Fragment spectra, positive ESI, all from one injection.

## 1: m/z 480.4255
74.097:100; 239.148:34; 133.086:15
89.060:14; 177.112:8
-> Tentative composition C26H58NO6+. Likely class: Organooxygen compounds. Eluted at 10.9 min.
Assigned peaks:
  239.148 C10H23O6+

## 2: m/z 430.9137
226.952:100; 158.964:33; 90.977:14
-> Likely inorganic or metal-containing ion. Eluted at 10.7 min.

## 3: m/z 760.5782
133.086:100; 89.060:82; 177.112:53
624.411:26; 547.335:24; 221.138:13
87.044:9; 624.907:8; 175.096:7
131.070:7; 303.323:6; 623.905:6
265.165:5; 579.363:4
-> Ion C38H82NO13+, likely [M+NH4]+ of C38H78O13; structure open. Eluted at 10.8 min.
Possible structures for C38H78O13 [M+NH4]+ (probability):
  CCCCCCCCCCCCCCOCCOCCOCCOCCOCCOCCOCCOCCOCCOCCOCCOCCO (0.36)
  CCCCCCCCCCCCC(C)OCCOCCOCCOCCOCCOCCOCCOCCOCCOCCOCCOCCO (in silico) (0.03)
  not listed (0.61)
Assigned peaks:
  265.165 C12H25O6+
  221.138 C10H21O5+
  177.112 C8H17O4+
  175.096 C8H15O4+
  133.086 C6H13O3+
  131.070 C6H11O3+
  89.060 C4H9O2+
  87.044 C4H7O2+

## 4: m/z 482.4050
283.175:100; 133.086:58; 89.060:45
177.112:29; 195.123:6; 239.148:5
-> Ion C25H56NO7+, likely [M+NH4]+ of C25H52O7; structure open. Likely class: Organooxygen compounds. Eluted at 10.6 min.
Possible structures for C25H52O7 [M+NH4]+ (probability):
  CCCCCCCCCCCCCOCCOCCOCCOCCOCCOCCO (0.24)
  CCCCCCCCCCCC(C)OCCOCCOCCOCCOCCOCCO (in silico) (0.08)
  not listed (0.68)
Assigned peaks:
  283.175 C12H27O7+
  239.148 C10H23O6+
  195.123 C8H19O5+

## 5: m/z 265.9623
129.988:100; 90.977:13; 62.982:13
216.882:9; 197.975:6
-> Likely inorganic or metal-containing ion. Eluted at 10.8 min.

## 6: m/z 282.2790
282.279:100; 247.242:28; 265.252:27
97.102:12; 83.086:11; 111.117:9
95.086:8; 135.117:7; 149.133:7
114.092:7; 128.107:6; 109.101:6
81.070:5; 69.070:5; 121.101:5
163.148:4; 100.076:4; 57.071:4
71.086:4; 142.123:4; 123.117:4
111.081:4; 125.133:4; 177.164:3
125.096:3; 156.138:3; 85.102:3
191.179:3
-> A weak lead: FA 18:1 amide, C18H35NO, [M+H]+. Eluted at 10.9 min.
Assigned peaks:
  282.279 C18H36NO+ precursor
  265.252 C18H33O+ loss of NH3
  247.242 C18H31+ loss of H2O + NH3
  156.138 C9H18NO+
  149.133 C11H17+
  142.123 C8H16NO+
  135.117 C10H15+
  128.107 C7H14NO+
  125.133 C9H17+
  125.096 C8H13O+
  123.117 C9H15+
  121.101 C9H13+
  114.092 C6H12NO+
  111.117 C8H15+
  111.081 C7H11O+
  109.101 C8H13+
  100.076 C5H10NO+
  97.102 C7H13+
  95.086 C7H11+
  85.102 C6H13+
  83.086 C6H11+
  81.070 C6H9+
  71.086 C5H11+
  69.070 C5H9+
  57.071 C4H9+

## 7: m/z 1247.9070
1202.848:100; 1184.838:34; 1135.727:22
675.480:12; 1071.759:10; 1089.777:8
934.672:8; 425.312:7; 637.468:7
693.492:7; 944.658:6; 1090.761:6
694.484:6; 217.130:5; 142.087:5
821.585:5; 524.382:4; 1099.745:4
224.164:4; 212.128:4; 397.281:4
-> Tentatively CC=CCC(C)C(O)C1C(=O)NC(CC)C(=O)N(C)CC(=O)N(C)C(CC(C)C)C(=O)NC(C(C)C)C(=O)N(C)C(CC(C)C)C(=O)N(CC)C(C)C(=O)NC(C)C(=O)N(C)C(CC(C)C)C(=O)N(C)C(CC(C)C)C(=O)N(C)C(C(C)C)C(=O)N1C or a related isomer (C64H115N11O12, [M+NH4]+). Eluted at 10.7 min.
Assigned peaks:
  1202.848 C62H112N11O12+ loss of C2H7N
  1184.838 C62H110N11O11+ loss of C2H9NO
  1090.761 C55H100N11O11+
  944.658 C53H90N3O11+
  224.164 C13H22NO2+
  217.130 C8H17N4O3+
  212.128 C11H18NO3+
  142.087 C7H12NO2+

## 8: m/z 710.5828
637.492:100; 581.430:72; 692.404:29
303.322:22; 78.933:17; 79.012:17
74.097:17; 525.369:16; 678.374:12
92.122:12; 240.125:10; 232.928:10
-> Fragments with one fitting formula: 74.097 C4H12N+. Candidate ion formulas, none certain: C40H82NNaO5P+ 0.10. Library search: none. Eluted at 10.6 min.

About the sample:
Acquired on: Q Exactive HF
Preparation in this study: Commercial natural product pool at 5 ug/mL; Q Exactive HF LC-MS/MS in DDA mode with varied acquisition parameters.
Material: commercial natural products pool
Dose: 5 ug/mL
Method: DDA, NCE 20
Study: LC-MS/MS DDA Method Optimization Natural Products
